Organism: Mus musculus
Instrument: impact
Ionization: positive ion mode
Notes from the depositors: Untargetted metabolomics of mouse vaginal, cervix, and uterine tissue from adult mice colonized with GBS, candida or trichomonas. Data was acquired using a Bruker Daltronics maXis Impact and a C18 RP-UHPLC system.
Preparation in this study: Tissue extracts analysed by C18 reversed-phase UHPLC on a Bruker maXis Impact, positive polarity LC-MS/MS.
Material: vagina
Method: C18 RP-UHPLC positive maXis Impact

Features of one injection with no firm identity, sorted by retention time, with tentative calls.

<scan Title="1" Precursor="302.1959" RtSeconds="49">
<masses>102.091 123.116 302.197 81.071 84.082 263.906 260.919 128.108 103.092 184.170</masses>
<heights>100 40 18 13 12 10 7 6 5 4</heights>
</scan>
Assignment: [M+H]+ of C15H27NO5; best candidate, uncertain: CC1(C)CC(OC(=O)CCC(=O)O)CC(C)(C)N1CCO.
Peak formulas, by exact mass: 302.197: precursor; 184.170: C11H22NO+; 128.108: C7H14NO+; 123.116: C9H15+; 102.091: C5H12NO+; 84.082: C5H10N+; 81.071: C6H9+
Possible structures for C15H27NO5 [M+H]+ (probability): CC1(C)CC(OC(=O)CCC(=O)O)CC(C)(C)N1CCO 0.65; CC1(C)CC(O)CC(C)(C)N1CCOC(=O)CCC(=O)O 0.05; CCON1C(C)(C)CC(OC(=O)CCC(=O)O)CC1(C)C 0.04; CC(O)N1C(C)(C)CC(OC(=O)CCC(=O)O)CC1(C)C 0.03; none of these 0.23

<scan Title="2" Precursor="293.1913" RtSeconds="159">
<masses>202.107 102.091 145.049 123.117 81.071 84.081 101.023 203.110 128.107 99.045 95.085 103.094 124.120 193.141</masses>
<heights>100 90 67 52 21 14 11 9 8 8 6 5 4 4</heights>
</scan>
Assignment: Small ions: 123.117 C9H15+, 95.085 C7H11+, 84.081 C5H10N+, 81.071 C6H9+.

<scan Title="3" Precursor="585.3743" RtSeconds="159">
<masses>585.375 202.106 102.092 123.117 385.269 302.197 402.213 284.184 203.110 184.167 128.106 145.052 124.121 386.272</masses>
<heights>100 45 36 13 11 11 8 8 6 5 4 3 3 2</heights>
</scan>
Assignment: Ion C30H53N2O9+, likely [M+H]+ of C30H52N2O9; structure open.
Peak formulas, by exact mass: 585.375: precursor; 402.213: C19H32NO8+; 385.269: C20H37N2O5+; 302.197: C15H28NO5+; 284.184: C15H26NO4+; 202.106: C9H16NO4+; 128.106: C7H14NO+; 123.117: C9H15+; 102.092: C5H12NO+

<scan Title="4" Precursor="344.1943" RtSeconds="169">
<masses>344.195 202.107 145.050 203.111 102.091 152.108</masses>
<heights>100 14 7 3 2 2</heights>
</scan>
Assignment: Ion formula probably C17H27N3NaO3+. This ion alone may not settle the call.
Peak formulas, by exact mass: 344.195: precursor; 152.108: C9H14NO+; 102.091: C5H12NO+

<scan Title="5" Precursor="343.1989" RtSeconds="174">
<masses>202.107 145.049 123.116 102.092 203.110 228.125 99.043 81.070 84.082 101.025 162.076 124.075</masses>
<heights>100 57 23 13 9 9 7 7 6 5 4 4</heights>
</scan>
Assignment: Small ions: 123.116 C9H15+, 102.092 C5H12NO+, 84.082 C5H10N+, 81.070 C6H9+.

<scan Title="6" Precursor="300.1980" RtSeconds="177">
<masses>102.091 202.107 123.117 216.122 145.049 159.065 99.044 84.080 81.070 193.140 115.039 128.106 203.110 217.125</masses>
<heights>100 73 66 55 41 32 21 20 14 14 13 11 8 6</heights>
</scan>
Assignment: Probably not a sample metabolite as such: magnesium adduct ion, MgC12H31NO4Na+.

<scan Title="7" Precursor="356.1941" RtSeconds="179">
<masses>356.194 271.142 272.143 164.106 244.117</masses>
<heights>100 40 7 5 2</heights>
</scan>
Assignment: Ion C18H27N3NaO3+, likely [M+Na]+ of C18H27N3O3; structure open. This ion alone may not settle the call.
Peak formulas, by exact mass: 356.194: precursor; 164.106: C10H14NO+

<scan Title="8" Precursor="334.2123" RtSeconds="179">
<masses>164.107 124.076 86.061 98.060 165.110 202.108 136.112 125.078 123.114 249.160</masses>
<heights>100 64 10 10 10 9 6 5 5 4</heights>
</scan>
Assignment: Ion C18H28N3O3+, likely [M+H]+ of C18H27N3O3; structure open.
Peak formulas, by exact mass: 249.160: C14H21N2O2+ (loss of C4H7NO); 164.107: C10H14NO+; 136.112: C9H14N+; 124.076: C7H10NO+; 98.060: C5H8NO+; 86.061: C4H8NO+
Possible structures for C18H27N3O3 [M+H]+ (probability): O=C1CCCN1C=CCC(CCN1CCCC1=O)N1CCCC1=O (in silico) 0.07; O=C1CCCN1C1CC(N2CCCC2=O)CC(N2CCCC2=O)C1 (in silico) 0.03; none of these 0.90

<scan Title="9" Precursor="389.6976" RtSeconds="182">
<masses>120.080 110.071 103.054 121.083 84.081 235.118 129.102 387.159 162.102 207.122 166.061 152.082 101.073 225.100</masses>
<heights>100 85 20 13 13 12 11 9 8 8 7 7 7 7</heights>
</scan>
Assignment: Small ions: 120.080 C8H10N+, 103.054 C8H7+, 84.081 C5H10N+. Often a marker: 120.080 (phenylalanine immonium); isomers are possible.

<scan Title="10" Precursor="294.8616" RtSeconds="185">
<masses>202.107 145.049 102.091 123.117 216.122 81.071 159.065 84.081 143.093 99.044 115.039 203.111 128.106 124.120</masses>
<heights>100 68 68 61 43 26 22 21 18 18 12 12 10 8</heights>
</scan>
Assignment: Small ions: 84.081 C5H10N+, 81.071 C6H9+. Often a marker: 84.081 (lysine or pipecolate immonium); isomers are possible.

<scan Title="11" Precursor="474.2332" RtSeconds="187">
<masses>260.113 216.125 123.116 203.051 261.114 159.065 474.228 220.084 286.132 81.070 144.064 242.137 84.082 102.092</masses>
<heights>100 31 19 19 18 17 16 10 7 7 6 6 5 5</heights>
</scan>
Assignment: Ion formula probably C22H36NO10+.
Peak formulas, by exact mass: 474.228: precursor; 260.113: C11H18NO6+; 242.137: C12H20NO4+; 159.065: C7H11O4+; 144.064: C6H10NO3+; 123.116: C9H15+; 102.092: C5H12NO+; 84.082: C5H10N+; 81.070: C6H9+

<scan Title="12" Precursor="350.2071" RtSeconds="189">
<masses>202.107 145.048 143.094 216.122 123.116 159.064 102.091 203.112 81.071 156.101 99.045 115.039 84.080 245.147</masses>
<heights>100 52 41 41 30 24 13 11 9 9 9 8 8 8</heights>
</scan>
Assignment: Ion formula probably C18H28N3O4+. This scan alone may not settle the call.
Peak formulas, by exact mass: 245.147: C11H21N2O4+; 216.122: C10H18NO4+; 202.107: C9H16NO4+; 159.064: C7H11O4+; 156.101: C8H14NO2+; 123.116: C9H15+; 115.039: C5H7O3+; 102.091: C5H12NO+; 99.045: C5H7O2+; 84.080: C5H10N+; 81.071: C6H9+
Possible structures for C18H27N3O4 [M+H]+ (probability): Leu-Ala-Phe, CC(C)CC(N)C(=O)NC(C)C(=O)NC(Cc1ccccc1)C(=O)O 0.05; Phe-Ala-Ile, CCC(C)C(NC(=O)C(C)NC(=O)C(N)Cc1ccccc1)C(=O)O 0.05; Phe-Ile-Ala, CCC(C)C(NC(=O)C(N)Cc1ccccc1)C(=O)NC(C)C(=O)O 0.04; Ala-Phe-Leu, CC(C)CC(NC(=O)C(Cc1ccccc1)NC(=O)C(C)N)C(=O)O 0.03; Phe-Leu-Ala, CC(C)CC(NC(=O)C(N)Cc1ccccc1)C(=O)NC(C)C(=O)O 0.03; none of these 0.80

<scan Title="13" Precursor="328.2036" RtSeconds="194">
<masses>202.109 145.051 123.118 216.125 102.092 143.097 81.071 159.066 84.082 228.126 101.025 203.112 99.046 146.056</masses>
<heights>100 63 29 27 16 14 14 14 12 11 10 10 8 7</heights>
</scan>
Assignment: Small ions: 102.092 C5H12NO+, 81.071 C6H9+.

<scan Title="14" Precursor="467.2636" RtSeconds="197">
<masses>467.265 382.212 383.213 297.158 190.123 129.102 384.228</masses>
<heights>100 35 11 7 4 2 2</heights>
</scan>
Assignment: Ion formula probably C24H36N4NaO4+.
Peak formulas, by exact mass: 467.265: precursor; 384.228: C22H30N3O3+ (loss of C2H6NNaO); 190.123: C12H16NO+; 129.102: C6H13N2O+
Possible structures for C24H36N4O4 [M+Na]+ (probability): CCCNC(=O)N(C)CC1Oc2ncc(C3=CCCC3)cc2C(=O)N(C(C)CO)CC1C 0.07; CC(C)NC(=O)N1CCC(CC(=O)O)C(CCN2CC3CC(C2)c2cccc(=O)n2C3)C1 0.04; none of these 0.89

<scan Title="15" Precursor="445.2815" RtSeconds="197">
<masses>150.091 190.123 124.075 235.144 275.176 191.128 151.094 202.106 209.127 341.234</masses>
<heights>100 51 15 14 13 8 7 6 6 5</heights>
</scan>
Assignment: Ion C24H37N4O4+, likely [M+H]+ of C24H36N4O4; structure open. This ion alone may not settle the call.
Peak formulas, by exact mass: 341.234: C20H29N4O+; 235.144: C13H19N2O2+; 209.127: C11H17N2O2+; 202.106: C9H16NO4+; 190.123: C12H16NO+; 150.091: C9H12NO+; 124.075: C7H10NO+

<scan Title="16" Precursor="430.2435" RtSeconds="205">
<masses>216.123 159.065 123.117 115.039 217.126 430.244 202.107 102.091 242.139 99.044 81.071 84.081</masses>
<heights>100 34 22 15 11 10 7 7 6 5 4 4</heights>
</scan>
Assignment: Likely COC(=O)CCC(=O)OCCN1C(C)(C)CC(OC(=O)CCC(=O)OC)CC1(C)C (C21H35NO8, [M+H]+).
Peak formulas, by exact mass: 430.244: precursor; 242.139: C12H20NO4+; 216.123: C10H18NO4+; 202.107: C9H16NO4+; 159.065: C7H11O4+ (*CCOC(=O)CCC(=O)OC); 123.117: C9H15+; 115.039: C5H7O3+ (*C(=O)CCC(=O)OC); 102.091: C5H12NO+; 99.044: C5H7O2+; 84.081: C5H10N+ tetrahydropyridinium (piperidine type); 81.071: C6H9+
Possible structures for C21H35NO8 [M+H]+ (probability): COC(=O)CCC(=O)OCCN1C(C)(C)CC(OC(=O)CCC(=O)OC)CC1(C)C 0.78; none of these 0.22

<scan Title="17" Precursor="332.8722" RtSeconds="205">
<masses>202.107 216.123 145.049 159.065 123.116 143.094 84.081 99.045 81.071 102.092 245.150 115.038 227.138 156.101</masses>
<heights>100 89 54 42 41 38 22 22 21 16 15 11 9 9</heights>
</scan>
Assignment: Small ions: 123.116 C9H15+, 115.038 C5H7O3+, 102.092 C5H12NO+, 99.045 C5H7O2+, 84.081 C5H10N+. Often a marker: 84.081 (lysine or pipecolate immonium); isomers are possible.

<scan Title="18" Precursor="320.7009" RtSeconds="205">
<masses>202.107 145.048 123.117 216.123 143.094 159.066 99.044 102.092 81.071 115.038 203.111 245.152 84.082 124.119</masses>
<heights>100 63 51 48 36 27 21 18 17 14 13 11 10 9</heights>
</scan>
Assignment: Small ions: 81.071 C6H9+.

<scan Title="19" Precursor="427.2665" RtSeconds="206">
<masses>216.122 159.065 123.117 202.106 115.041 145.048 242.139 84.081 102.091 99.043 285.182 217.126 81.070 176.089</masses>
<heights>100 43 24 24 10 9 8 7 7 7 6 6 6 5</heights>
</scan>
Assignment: Small ions: 123.117 C9H15+, 84.081 C5H10N+, 81.070 C6H9+.

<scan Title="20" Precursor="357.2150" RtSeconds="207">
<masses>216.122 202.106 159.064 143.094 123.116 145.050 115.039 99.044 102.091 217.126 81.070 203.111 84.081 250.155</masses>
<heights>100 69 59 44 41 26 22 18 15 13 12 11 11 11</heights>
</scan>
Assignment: Probably not a sample metabolite as such: magnesium adduct ion, MgC17H34N2O2Cl+.

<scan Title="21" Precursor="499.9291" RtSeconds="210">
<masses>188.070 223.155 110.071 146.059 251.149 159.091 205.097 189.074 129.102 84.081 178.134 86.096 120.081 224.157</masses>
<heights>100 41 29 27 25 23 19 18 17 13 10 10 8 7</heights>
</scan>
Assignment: Small ions: 120.081 C8H10N+, 86.096 C5H12N+, 84.081 C5H10N+.

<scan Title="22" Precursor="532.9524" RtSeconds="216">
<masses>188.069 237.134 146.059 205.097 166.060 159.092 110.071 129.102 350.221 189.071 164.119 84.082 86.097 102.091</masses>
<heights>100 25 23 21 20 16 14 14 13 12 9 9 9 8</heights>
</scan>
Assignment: Small ions: 86.097 C5H12N+.

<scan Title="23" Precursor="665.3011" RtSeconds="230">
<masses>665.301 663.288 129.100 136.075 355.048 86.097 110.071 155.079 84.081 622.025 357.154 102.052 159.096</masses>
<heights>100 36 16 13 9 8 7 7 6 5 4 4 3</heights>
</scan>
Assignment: Small ions: 86.097 C5H12N+, 84.081 C5H10N+. Often a marker: 86.097 (leucine or isoleucine immonium), 84.081 (lysine or pipecolate immonium); isomers are possible.

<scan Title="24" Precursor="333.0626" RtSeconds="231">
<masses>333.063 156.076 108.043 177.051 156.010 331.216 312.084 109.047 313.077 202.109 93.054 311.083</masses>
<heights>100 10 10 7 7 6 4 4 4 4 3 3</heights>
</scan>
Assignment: [M+Na]+ of C12H14N4O4S; best candidate, uncertain: Sulfadimethoxine, COc1cc(NS(=O)(=O)c2ccc(N)cc2)nc(OC)n1. This scan alone may not settle the call.
Peak formulas, by exact mass: 333.063: precursor; 177.051: C8H10NaO3+; 156.076: C6H10N3O2+; 108.043: C6H6NO+; 93.054: C3H9O3+
Possible structures for C12H14N4O4S [M+Na]+ (probability): Sulfadimethoxine, COc1cc(NS(=O)(=O)c2ccc(N)cc2)nc(OC)n1 0.61; Sulfadoxine, COc1ncnc(NS(=O)(=O)c2ccc(N)cc2)c1OC 0.11; sulphamoprine, COc1cc(OC)nc(NS(=O)(=O)c2ccc(N)cc2)n1 0.03; none of these 0.25

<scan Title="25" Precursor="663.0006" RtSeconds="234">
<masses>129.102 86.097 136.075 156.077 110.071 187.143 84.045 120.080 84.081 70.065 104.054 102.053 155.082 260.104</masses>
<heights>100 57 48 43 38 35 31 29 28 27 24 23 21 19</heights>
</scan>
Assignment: Small ions: 102.053 C4H8NO2+, 86.097 C5H12N+, 84.081 C5H10N+, 84.045 C4H6NO+, 70.065 C4H8N+. Often a marker: 86.097 (leucine or isoleucine immonium), 84.081 (lysine or pipecolate immonium), 84.045 (glutamate or glutamine fragment); isomers are possible.

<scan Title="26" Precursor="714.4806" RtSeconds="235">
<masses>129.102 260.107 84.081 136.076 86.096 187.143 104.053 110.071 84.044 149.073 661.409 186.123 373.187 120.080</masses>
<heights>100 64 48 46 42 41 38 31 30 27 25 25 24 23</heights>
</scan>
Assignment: Small ions: 120.080 C8H10N+, 86.096 C5H12N+, 84.081 C5H10N+, 84.044 C4H6NO+. Often a marker: 120.080 (phenylalanine immonium), 86.096 (leucine or isoleucine immonium), 84.081 (lysine or pipecolate immonium); isomers are possible.

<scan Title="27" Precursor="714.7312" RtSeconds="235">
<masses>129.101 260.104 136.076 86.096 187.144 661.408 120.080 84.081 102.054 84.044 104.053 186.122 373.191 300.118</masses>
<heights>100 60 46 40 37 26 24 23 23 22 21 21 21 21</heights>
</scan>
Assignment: Small ions: 136.076 C8H10NO+, 120.080 C8H10N+, 102.054 C4H8NO2+, 86.096 C5H12N+, 84.081 C5H10N+, 84.044 C4H6NO+. Often a marker: 136.076 (tyrosine immonium), 120.080 (phenylalanine immonium), 86.096 (leucine or isoleucine immonium); isomers are possible.

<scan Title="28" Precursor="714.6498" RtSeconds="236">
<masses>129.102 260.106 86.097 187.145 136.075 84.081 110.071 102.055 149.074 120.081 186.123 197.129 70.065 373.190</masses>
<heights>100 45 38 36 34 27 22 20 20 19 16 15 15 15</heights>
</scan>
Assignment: Ranked ion formulas (unconfirmed): C45H84N3O3+ 0.42; C42H88N3O3S+ 0.10. Small ions: 120.081 C8H10N+, 102.055 C4H8NO2+, 86.097 C5H12N+, 84.081 C5H10N+, 70.065 C4H8N+. Often a marker: 120.081 (phenylalanine immonium), 86.097 (leucine or isoleucine immonium), 84.081 (lysine or pipecolate immonium); isomers are possible.

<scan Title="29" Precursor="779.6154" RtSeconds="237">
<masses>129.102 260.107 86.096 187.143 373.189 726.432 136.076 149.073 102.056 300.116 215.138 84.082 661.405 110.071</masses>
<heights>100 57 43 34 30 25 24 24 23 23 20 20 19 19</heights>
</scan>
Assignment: Small ions: 136.076 C8H10NO+, 102.056 C4H8NO2+, 86.096 C5H12N+. Often a marker: 136.076 (tyrosine immonium), 86.096 (leucine or isoleucine immonium); isomers are possible.
